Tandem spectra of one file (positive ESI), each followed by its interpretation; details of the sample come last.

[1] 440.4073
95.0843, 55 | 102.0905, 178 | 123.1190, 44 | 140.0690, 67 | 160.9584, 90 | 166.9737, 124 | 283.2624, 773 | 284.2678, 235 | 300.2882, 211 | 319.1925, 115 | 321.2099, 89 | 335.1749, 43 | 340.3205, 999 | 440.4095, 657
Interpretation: Likely formula C27H53NO3 ([M+H]+, ion C27H54NO3+). This scan alone may not settle the call. Eluted at 7.0 min.
Structure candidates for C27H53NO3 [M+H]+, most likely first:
  CCCCCCCCCCCCCCCC(=O)OCCN1C(C)(C)CC(O)CC1(C)C (in silico), p=16%
  other, p=84%
Assigned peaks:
  m/z 440.4095 precursor
  m/z 340.3205 C21H42NO2+
  m/z 300.2882 C18H38NO2+
  m/z 283.2624 C18H35O2+
  m/z 102.0905 C5H12NO+
  m/z 95.0843 C7H11+

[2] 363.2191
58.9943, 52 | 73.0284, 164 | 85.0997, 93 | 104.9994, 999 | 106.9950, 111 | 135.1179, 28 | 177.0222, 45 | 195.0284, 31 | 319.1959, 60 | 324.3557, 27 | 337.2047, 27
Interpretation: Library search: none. Tentative formulas, best first: C18H35O5S+ 0.15. Fragments with one fitting formula: 73.0284 C3H5O2+. Eluted at 7.1 min.

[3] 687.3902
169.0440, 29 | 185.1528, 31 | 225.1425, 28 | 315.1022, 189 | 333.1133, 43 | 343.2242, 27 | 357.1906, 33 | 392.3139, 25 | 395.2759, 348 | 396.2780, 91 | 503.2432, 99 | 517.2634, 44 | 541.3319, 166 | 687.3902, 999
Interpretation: Likely formula C33H60O13 ([M+Na]+, ion C33H60NaO13+). Eluted at 7.1 min.
Structure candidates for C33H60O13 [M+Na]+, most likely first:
  CCCCCCCCC(CC(=O)O)OC(=O)CC(CCCCCCC)OC1OC(C)C(O)C(O)C1OC1OC(C)C(O)C(O)C1O (in silico), p=8%
  CCCCCCCC(CC(=O)OC)OC(=O)CC(CCCCCCC)OC1OC(C)C(O)C(O)C1OC1OC(C)C(O)C(O)C1O (in silico), p=3%
  other, p=89%
Assigned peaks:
  m/z 687.3902 precursor
  m/z 541.3319 C27H50NaO9+
  m/z 517.2634 C25H41O11+
  m/z 503.2432 C22H40NaO11+
  m/z 357.1906 C18H29O7+
  m/z 333.1133 C12H22NaO9+
  m/z 315.1022 C12H20NaO8+
  m/z 185.1528 C11H21O2+

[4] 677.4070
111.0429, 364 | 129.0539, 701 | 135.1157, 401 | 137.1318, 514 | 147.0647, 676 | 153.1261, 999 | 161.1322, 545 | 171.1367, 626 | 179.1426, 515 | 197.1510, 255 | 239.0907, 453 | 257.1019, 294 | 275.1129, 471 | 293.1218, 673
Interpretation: Likely formula C34H60O13 ([M+H]+, ion C34H61O13+). Eluted at 7.1 min.
Structure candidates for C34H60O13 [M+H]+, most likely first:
  CCCCCCCC=CC(CC(=O)O)OC(=O)CC(CCCCCCC)OC1OC(C)C(O)C(O)C1OC1OC(C)C(O)C(O)C1O (in silico), p=10%
  CCCCCC=CCCC(CC(=O)OC(CCCCCCC)CC(=O)O)OC1OC(C)C(O)C(O)C1OC1OC(C)C(O)C(O)C1O, p=3%
  other, p=87%
Assigned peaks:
  m/z 293.1218 C12H21O8+
  m/z 275.1129 C12H19O7+
  m/z 257.1019 C12H17O6+
  m/z 239.0907 C12H15O5+
  m/z 179.1426 C12H19O+
  m/z 171.1367 C10H19O2+
  m/z 161.1322 C12H17+
  m/z 153.1261 C10H17O+
  m/z 147.0647 C6H11O4+
  m/z 137.1318 C10H17+
  m/z 135.1157 C10H15+
  m/z 129.0539 C6H9O3+
  m/z 111.0429 C6H7O2+

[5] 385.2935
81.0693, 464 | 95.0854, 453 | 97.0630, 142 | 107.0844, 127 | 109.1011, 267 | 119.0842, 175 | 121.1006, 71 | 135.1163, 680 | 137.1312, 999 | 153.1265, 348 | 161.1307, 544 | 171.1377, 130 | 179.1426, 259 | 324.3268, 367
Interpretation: Best ion formula, uncertain: C22H41O5+. Eluted at 7.2 min.
Assigned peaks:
  m/z 179.1426 C12H19O+
  m/z 171.1377 C10H19O2+
  m/z 153.1265 C10H17O+
  m/z 137.1312 C10H17+
  m/z 135.1163 C10H15+
  m/z 121.1006 C9H13+
  m/z 119.0842 C9H11+
  m/z 109.1011 C8H13+
  m/z 107.0844 C8H11+
  m/z 95.0854 C7H11+
  m/z 81.0693 C6H9+

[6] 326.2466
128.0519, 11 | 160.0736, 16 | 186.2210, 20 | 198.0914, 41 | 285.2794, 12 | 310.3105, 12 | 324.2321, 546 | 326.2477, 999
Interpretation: Ion formula C22H32NO+; adduct and structure open. Eluted at 7.2 min.

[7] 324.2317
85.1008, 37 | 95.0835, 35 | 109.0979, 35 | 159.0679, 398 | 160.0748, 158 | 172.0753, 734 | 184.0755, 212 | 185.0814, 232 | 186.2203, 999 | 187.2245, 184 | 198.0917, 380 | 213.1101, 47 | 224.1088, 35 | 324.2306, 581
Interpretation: Best ion formula, uncertain: C22H30NO+. Eluted at 7.2 min.

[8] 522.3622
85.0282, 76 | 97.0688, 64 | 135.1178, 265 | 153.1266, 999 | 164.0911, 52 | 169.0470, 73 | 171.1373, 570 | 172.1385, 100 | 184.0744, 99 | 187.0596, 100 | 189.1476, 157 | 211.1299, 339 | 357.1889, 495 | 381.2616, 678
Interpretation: [M+NH4]+ of C26H48O9; a weak lead is Rha-C10-C10, CCCCCCCC(CC(=O)O)OC(=O)CC(CCCCCCC)OC1OC(C)C(O)C(O)C1O or something close to it. Eluted at 7.3 min.

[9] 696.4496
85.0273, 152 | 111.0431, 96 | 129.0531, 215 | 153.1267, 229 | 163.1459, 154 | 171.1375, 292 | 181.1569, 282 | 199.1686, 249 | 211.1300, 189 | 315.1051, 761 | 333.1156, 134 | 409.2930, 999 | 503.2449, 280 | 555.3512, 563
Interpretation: Likely formula C34H62O13 ([M+NH4]+, ion C34H66NO13+). Some main peaks are unassigned, so the spectrum may be mixed. Eluted at 7.5 min.

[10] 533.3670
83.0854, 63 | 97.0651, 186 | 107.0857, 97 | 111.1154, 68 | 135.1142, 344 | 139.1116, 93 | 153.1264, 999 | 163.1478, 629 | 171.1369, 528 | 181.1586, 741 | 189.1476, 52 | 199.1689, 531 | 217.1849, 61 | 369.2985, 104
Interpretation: [M+H]+ of C28H52O9; a weak lead is CCCCCCCCCC(CC(=O)OC(CCCCCCC)CC(=O)O)OC1OC(C)C(O)C(O)C1O or something close to it. Eluted at 7.5 min.
Structure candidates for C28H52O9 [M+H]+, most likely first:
  CCCCCCCCCC(CC(=O)OC(CCCCCCC)CC(=O)O)OC1OC(C)C(O)C(O)C1O, p=13%
  CCCCCCCCCC(CC(=O)O)OC(=O)CC(CCCCCCC)OC1OC(C)C(O)C(O)C1O, p=13%
  other, p=74%
Assigned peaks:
  m/z 369.2985 C22H41O4+
  m/z 199.1689 C12H23O2+
  m/z 189.1476 C10H21O3+
  m/z 181.1586 C12H21O+
  m/z 171.1369 C10H19O2+
  m/z 163.1478 C12H19+
  m/z 153.1264 C10H17O+
  m/z 139.1116 C9H15O+
  m/z 107.0857 C8H11+
  m/z 97.0651 C6H9O+
  m/z 83.0854 C6H11+

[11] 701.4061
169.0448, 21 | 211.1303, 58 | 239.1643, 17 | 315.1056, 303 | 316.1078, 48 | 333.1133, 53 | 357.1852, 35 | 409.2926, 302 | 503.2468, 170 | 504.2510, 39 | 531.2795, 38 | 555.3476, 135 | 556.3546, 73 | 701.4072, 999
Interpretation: [M+Na]+ of C34H62O13; a weak lead is CCCCCCCCCC(CC(=O)O)OC(=O)CC(CCCCCCC)OC1OC(C)C(O)C(O)C1OC1OC(C)C(O)C(O)C1O or something close to it. Eluted at 7.5 min.
Structure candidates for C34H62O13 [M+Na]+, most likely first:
  CCCCCCCCCC(CC(=O)O)OC(=O)CC(CCCCCCC)OC1OC(C)C(O)C(O)C1OC1OC(C)C(O)C(O)C1O, p=38%
  other, p=62%
Assigned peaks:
  m/z 701.4072 precursor
  m/z 555.3476 C28H52NaO9+
  m/z 531.2795 C26H43O11+
  m/z 333.1133 C12H22NaO9+
  m/z 315.1056 C14H19O8+
  m/z 239.1643 C14H23O3+
  m/z 211.1303 C10H20NaO3+

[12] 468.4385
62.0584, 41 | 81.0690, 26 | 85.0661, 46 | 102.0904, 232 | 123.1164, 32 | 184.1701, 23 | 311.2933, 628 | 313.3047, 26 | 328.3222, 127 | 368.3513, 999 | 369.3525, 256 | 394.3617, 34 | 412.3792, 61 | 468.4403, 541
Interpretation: [M+H]+ of C29H57NO3; a weak lead is CCCCCCCCCCCCCCCCCC(=O)OCCN1C(C)(C)CC(O)CC1(C)C or something close to it. Class: Fatty Acyls. Eluted at 7.7 min.
Structure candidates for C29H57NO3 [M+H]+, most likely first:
  CCCCCCCCCCCCCCCCCC(=O)OCCN1C(C)(C)CC(O)CC1(C)C, p=69%
  other, p=31%
Assigned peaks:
  m/z 468.4403 precursor
  m/z 412.3792 C25H50NO3+ (C4H8 lost)
  m/z 368.3513 C23H46NO2+
  m/z 311.2933 C20H39O2+
  m/z 102.0904 C5H12NO+

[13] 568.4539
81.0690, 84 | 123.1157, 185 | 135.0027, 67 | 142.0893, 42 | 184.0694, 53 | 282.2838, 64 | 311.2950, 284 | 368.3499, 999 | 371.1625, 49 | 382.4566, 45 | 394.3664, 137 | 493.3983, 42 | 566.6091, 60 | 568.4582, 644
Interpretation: Likely formula C33H61NO6 ([M+H]+, ion C33H62NO6+). This scan alone may not settle the call. Eluted at 7.9 min.
Structure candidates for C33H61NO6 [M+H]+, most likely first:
  CCCCCCCCCCCCCCCCCC(=O)OCCN1C(C)(C)CC(OC(=O)CCC(=O)O)CC1(C)C (in silico), p=18%
  other, p=82%
Assigned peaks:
  m/z 568.4582 precursor
  m/z 394.3664 C25H48NO2+
  m/z 368.3499 C23H46NO2+
  m/z 123.1157 C9H15+
  m/z 81.0690 C6H9+

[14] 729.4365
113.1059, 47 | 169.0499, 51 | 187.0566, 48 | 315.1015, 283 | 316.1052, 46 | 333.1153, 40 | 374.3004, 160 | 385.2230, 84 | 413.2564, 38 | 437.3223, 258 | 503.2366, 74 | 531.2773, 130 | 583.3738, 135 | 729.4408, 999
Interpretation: Likely formula C36H66O13 ([M+Na]+, ion C36H66NaO13+). This scan alone may not settle the call. Eluted at 8.3 min.
Structure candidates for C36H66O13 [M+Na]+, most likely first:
  CCCCCCCCCC(CC(=O)O)OC(=O)CC(CCCCCCCCC)OC1OC(C)C(O)C(O)C1OC1OC(C)C(O)C(O)C1O, p=39%
  other, p=61%
Assigned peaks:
  m/z 315.1015 C21H15O3+
  m/z 187.0566 C6H12NaO5+

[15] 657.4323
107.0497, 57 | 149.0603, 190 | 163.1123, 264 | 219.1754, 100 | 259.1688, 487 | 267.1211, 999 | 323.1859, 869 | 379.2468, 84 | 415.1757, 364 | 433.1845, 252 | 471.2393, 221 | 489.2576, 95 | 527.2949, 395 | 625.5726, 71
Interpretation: Likely formula C39H60O8 ([M+H]+, ion C39H61O8+). This scan alone may not settle the call. Eluted at 8.7 min.
Structure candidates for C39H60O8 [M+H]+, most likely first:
  CC(C)(C)c1cc(CCC(=O)OCC(CO)(CO)COC(=O)CCc2cc(C(C)(C)C)c(O)c(C(C)(C)C)c2)cc(C(C)(C)C)c1O, p=28%
  CC(C)(C)c1cc(CCC(=O)OCC(C)(COC(=O)CCc2cc(C(C)(C)C)c(O)c(C(C)(C)C)c2)C(O)O)cc(C(C)(C)C)c1O, p=4%
  other, p=68%
Assigned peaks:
  m/z 433.1845 C23H29O8+
  m/z 415.1757 C23H27O7+
  m/z 379.2468 C22H35O5+
  m/z 267.1211 C14H19O5+
  m/z 259.1688 C17H23O2+
  m/z 107.0497 C7H7O+

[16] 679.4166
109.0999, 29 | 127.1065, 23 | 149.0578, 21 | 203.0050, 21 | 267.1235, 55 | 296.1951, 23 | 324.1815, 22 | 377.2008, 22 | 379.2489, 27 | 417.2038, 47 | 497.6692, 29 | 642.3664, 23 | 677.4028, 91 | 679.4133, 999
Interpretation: Ion formula C39H60NaO8+; adduct and structure open. This ion alone may not settle the call. Eluted at 8.7 min.

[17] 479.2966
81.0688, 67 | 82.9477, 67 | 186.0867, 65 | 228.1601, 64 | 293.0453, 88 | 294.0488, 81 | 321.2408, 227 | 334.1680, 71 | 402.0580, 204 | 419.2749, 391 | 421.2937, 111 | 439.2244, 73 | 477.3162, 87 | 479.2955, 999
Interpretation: Best ion formula, uncertain: C25H44NaO7+. Eluted at 8.8 min.

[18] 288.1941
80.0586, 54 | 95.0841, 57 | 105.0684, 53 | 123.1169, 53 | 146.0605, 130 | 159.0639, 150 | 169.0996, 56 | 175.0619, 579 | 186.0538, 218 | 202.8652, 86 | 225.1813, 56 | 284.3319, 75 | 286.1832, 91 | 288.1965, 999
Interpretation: Ion formula C18H26NO2+; adduct and structure open. This scan alone may not settle the call. Eluted at 8.9 min.
Assigned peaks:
  m/z 288.1965 precursor
  m/z 175.0619 C10H9NO2+•
  m/z 169.0996 C13H13+
  m/z 146.0605 C9H8NO+
  m/z 123.1169 C9H15+

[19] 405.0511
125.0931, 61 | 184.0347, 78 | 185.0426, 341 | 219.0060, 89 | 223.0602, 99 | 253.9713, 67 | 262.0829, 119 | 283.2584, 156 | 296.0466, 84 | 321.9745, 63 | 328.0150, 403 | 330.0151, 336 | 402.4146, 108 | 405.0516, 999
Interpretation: Best ion formula, uncertain: C24H18ClS2+. This scan alone may not settle the call. Eluted at 9.0 min.

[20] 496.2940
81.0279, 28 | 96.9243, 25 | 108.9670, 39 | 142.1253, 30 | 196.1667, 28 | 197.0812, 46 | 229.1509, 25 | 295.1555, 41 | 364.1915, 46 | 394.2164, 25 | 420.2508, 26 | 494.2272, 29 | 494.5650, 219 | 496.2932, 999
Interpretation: Best ion formula, uncertain: C28H44NNaO3P+. This ion alone may not settle the call. Eluted at 9.3 min.

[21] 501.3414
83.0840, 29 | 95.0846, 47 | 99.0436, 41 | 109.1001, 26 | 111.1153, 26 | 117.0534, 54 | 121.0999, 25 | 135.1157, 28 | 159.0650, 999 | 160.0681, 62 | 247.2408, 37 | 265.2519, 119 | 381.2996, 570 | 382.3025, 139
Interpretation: Likely formula C27H48O8 ([M+H]+, ion C27H49O8+). Eluted at 9.5 min.
Structure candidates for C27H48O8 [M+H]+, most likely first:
  2,3-diacetyloxypropyl 12-acetyloxyoctadecanoate, CCCCCCC(CCCCCCCCCCC(=O)OCC(COC(C)=O)OC(C)=O)OC(C)=O, p=30%
  CCCCCCCC(CCCCCCCCCC(=O)OCC(COC(C)=O)OC(C)=O)OC(C)=O, p=8%
  1,3-diacetyloxypropan-2-yl 12-acetyloxyoctadecanoate, CCCCCCC(CCCCCCCCCCC(=O)OC(COC(C)=O)COC(C)=O)OC(C)=O, p=5%
  other, p=57%
Assigned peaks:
  m/z 381.2996 C23H41O4+
  m/z 265.2519 C18H33O+
  m/z 159.0650 C7H11O4+
  m/z 117.0534 C5H9O3+
  m/z 99.0436 C5H7O2+
  m/z 95.0846 C7H11+

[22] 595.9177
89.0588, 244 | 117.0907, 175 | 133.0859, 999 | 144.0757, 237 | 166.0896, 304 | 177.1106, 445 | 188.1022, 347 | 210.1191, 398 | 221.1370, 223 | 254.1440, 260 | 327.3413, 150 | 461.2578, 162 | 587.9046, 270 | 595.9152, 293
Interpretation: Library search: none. No confident formula. Fragments with one fitting formula: 144.0757 C5H10N3O2+, 133.0859 C6H13O3+, 117.0907 C6H13O2+, 89.0588 C4H9O2+. Commonly read as 133.0859 (polyethylene glycol unit), 89.0588 (polyethylene glycol unit), though other structures fit. Eluted at 9.8 min.

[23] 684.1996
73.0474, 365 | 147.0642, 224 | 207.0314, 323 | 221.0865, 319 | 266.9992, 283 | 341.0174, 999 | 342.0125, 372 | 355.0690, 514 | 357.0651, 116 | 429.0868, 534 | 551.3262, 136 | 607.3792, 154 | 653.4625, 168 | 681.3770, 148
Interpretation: Likely siloxane background ion. This scan alone may not settle the call. Eluted at 9.9 min.

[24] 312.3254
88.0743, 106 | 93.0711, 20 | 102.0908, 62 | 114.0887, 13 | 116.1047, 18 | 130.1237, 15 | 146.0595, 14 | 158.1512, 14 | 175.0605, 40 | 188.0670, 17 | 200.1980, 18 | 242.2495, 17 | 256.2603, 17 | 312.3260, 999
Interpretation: Ion formula C20H42NO+; adduct and structure open. Eluted at 10.2 min.

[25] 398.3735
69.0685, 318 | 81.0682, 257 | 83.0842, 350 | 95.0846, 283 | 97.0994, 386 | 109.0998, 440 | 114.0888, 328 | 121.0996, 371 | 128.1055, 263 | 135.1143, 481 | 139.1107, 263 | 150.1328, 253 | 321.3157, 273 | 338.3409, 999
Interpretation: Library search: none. No confident formula. Fragments with one fitting formula: 95.0846 C7H11+. Eluted at 10.3 min.

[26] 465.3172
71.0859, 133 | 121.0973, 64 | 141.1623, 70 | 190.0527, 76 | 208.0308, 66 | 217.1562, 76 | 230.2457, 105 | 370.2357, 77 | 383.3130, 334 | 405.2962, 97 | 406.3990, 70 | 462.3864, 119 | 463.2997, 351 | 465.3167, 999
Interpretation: Best ion formula, uncertain: C25H46NaO6+. Eluted at 10.5 min.

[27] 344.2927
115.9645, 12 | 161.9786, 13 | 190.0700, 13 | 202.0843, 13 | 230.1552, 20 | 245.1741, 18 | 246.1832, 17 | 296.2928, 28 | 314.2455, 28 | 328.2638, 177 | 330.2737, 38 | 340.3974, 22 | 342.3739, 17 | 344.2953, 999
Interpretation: Best ion formula, uncertain: C23H38NO+. This scan alone may not settle the call. Eluted at 10.5 min.
Assigned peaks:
  m/z 344.2953 precursor
  m/z 328.2638 C22H34NO+ (CH4 lost)
  m/z 314.2455 C21H32NO+ (C2H6 lost)
  m/z 246.1832 C16H24NO+ (C7H14 lost)

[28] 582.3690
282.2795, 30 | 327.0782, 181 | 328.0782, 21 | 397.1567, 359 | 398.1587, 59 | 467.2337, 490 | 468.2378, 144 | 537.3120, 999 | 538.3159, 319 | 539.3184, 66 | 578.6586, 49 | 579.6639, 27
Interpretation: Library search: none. Tentative formulas, best first: C35H53NO4P+ 0.27. Losses from the precursor: C2H7N to 537.3120. Eluted at 10.6 min.

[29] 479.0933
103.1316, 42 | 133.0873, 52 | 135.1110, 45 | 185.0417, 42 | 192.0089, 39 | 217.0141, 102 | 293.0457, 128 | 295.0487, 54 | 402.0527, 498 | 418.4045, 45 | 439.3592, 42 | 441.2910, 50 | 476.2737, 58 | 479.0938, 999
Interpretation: Best ion formula, uncertain: C30H23S3+. This scan alone may not settle the call. Eluted at 10.7 min.
Structure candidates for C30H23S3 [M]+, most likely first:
  phenyl-bis(4-phenylsulfanylphenyl)sulfanium, c1ccc(Sc2ccc([S+](c3ccccc3)c3ccc(Sc4ccccc4)cc3)cc2)cc1, p=24%
  c1ccc(Sc2ccc(Sc3ccc([S+](c4ccccc4)c4ccccc4)cc3)cc2)cc1, p=5%
  other, p=71%
Assigned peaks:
  m/z 479.0938 precursor
  m/z 402.0527 C27H14S2+•
  m/z 293.0457 C18H13S2+
  m/z 217.0141 C12H9S2+
  m/z 185.0417 C12H9S+

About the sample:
Source: Pseudomonas aeruginosa
MS platform: impact
Study design: Pseudomonas aeruginosa PAO1 was grown statically for 72 h in synthetic cystic fibrosis sputum medium (SCFM1) with or without 0.5% porcine gastric mucin. The study asks how mucin changes secondary metabolite production, including siderophores. Uninoculated medium controls and standard mixes were also run.
Time: 72 h
Strain: PAO1
Medium: SCFM1
Dataset: Porcine Gastric Mucin Impacts Pseudomonas aeruginosa Chemotype
